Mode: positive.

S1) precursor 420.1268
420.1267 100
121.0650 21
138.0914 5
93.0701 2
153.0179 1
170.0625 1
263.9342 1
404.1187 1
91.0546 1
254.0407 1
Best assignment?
Low-mass fragments fit 138.0914 C8H12NO+, 121.0650 C8H9O+, 93.0701 C7H9+, 91.0546 C7H7+. CE 27.5.

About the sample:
Organism listed for the study: Persicaria chinensis
Mass spectrometer: Q Exactive
Title: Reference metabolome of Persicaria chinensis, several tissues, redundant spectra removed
